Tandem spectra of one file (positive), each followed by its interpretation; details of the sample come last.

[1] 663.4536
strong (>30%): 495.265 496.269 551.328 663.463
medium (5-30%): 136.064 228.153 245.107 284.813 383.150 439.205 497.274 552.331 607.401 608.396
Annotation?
C42H64O4P+; most likely C42H63O4P as [M+H]+. No structure assigned. Class: Organic phosphoric acids and derivatives. Estimated probability 0.81. Retention 9.8 min.
Chance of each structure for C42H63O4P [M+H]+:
  Tris(2,4-di-tert-butylphenyl)phosphate, CC(C)(C)c1ccc(OP(=O)(Oc2ccc(C(C)(C)C)cc2C(C)(C)C)Oc2ccc(C(C)(C)C)cc2C(C)(C)C)c(C(C)(C)C)c1, p=43%
  tris(2,3-ditert-butylphenyl) phosphate, CC(C)(C)c1cccc(OP(=O)(Oc2cccc(C(C)(C)C)c2C(C)(C)C)Oc2cccc(C(C)(C)C)c2C(C)(C)C)c1C(C)(C)C, p=7%
  tris(2,5-ditert-butylphenyl) phosphate, CC(C)(C)c1ccc(C(C)(C)C)c(OP(=O)(Oc2cc(C(C)(C)C)ccc2C(C)(C)C)Oc2cc(C(C)(C)C)ccc2C(C)(C)C)c1, p=5%
  tris(2,6-ditert-butylphenyl) phosphate, CC(C)(C)c1cccc(C(C)(C)C)c1OP(=O)(Oc1c(C(C)(C)C)cccc1C(C)(C)C)Oc1c(C(C)(C)C)cccc1C(C)(C)C, p=5%
  CC(C)(C)c1cc(OP(=O)(Oc2ccc(C(C)(C)C)cc2C(C)(C)C)Oc2ccc(C(C)(C)C)cc2C(C)(C)C)cc(C(C)(C)C)c1, p=3%
  not listed, p=37%

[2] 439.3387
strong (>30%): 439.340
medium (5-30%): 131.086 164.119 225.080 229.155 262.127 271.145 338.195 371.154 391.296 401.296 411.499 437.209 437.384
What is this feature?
Tentative composition C24H48NaO5+. Another ion of the same compound would help confirm this. Retention 9.7 min.

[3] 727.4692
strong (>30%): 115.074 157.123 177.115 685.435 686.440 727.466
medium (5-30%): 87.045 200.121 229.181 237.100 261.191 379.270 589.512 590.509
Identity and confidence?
By mass alone: 157.123 C9H17O2+, 87.045 C4H7O2+. Retention 10.0 min.

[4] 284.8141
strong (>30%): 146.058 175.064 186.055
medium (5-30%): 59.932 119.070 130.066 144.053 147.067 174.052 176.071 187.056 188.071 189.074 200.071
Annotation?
Unassigned. Retention 9.9 min.

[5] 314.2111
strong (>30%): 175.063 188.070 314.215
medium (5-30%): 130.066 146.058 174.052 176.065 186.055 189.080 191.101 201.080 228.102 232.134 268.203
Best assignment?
Formula candidates: C20H28NO2+, score 0.77. If right, neutral C20H27NO2, [M+H]+. Losses from the precursor: CH2O2 to 268.203. By mass alone: 130.066 C9H8N+. Retention 9.9 min.

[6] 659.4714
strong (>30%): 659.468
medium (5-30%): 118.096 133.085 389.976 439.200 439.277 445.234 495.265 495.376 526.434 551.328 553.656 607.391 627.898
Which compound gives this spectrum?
Tentative composition C34H68NaO10+. Another ion of the same compound would help confirm this. Much of the strong signal is not assigned to this ion. Retention 9.5 min.

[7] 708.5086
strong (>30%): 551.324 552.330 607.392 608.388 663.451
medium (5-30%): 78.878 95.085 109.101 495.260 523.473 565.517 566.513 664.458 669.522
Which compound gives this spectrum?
Losses from the precursor: C2H7N to 663.451. By mass alone: 109.101 C8H13+, 95.085 C7H11+. Retention 9.5 min.

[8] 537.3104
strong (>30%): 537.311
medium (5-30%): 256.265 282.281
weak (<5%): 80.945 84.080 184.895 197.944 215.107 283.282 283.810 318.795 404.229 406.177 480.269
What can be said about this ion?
By mass alone: 84.080 C5H10N+. Retention 9.6 min.

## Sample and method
Species named by the depositors: Homo sapiens
MS platform: maXis
Preparation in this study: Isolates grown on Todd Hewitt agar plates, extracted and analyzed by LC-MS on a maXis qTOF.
Medium: Todd Hewitt agar
Material: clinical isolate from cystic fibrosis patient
Dataset: CF Strains Todd Hewitt Agar
Keywords: Cystic fibrosis, bacterial isolates
